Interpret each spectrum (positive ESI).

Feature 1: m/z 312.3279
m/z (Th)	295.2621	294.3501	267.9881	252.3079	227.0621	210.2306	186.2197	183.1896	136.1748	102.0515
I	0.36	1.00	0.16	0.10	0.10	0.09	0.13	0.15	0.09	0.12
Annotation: Ion formula probably C20H42NO+. A better scan would help confirm this. Much of the strong signal is not assigned to this ion. RT 518 s.

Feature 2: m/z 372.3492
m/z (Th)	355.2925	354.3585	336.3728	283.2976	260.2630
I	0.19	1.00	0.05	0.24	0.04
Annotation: Ion formula probably C22H46NO3+. Much of the strong signal is not assigned to this ion. RT 521 s.

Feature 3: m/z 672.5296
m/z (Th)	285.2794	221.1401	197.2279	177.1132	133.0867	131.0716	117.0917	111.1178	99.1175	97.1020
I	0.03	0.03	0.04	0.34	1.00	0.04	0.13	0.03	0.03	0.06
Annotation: Tentatively CCCCCCCCCCCCCCOCCOCCOCCOCCOCCOCCOCCOCCOCCOCCO or a related isomer (C34H70O11, [M+NH4]+). Likely class: Organooxygen compounds. Estimated probability 0.52. RT 512 s.
Ranked candidates for C34H70O11 [M+NH4]+: CCCCCCCCCCCCCCOCCOCCOCCOCCOCCOCCOCCOCCOCCOCCO (0.49); something else (0.51)
Assigned peaks: 97.1020: C7H13+; 117.0917: C6H13O2+; 131.0716: C6H11O3+; 133.0867: C6H13O3+; 177.1132: C8H17O4+

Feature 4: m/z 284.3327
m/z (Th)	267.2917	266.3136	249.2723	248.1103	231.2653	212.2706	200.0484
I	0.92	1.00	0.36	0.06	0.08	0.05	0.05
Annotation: Ion formula probably C19H42N+. Much of the strong signal is not assigned to this ion. RT 510 s.

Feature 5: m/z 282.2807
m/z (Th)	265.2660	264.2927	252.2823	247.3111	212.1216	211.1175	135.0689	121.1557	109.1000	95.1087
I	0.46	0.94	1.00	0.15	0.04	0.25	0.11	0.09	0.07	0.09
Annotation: Ion formula probably C18H36NO+. Much of the strong signal is not assigned to this ion. RT 509 s.

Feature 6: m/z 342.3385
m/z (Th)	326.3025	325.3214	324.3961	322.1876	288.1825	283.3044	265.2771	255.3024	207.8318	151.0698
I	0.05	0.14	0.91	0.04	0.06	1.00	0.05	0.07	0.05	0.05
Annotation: Ion formula probably C21H44NO2+. Much of the strong signal is not assigned to this ion. RT 523 s.

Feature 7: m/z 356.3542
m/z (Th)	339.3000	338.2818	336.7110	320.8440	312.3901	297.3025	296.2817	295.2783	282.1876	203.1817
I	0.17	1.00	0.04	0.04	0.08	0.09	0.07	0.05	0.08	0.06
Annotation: Ion formula probably C22H46NO2+. Much of the strong signal is not assigned to this ion. RT 519 s.

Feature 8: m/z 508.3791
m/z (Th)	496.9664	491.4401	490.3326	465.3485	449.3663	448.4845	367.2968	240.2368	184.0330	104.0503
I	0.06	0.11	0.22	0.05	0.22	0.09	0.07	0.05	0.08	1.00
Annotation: Ion formula probably C26H55NO6P+. Estimated probability 0.57. RT 517 s.
Assigned peaks: 104.0503: C7H6N+

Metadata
Sample origin: Homo sapiens
MS platform: LTQ Orbitrap Velos
Strain: HEK293T
Time: 48 h
Treatment: viral protein orf9c plasmid
Material: cells
Study: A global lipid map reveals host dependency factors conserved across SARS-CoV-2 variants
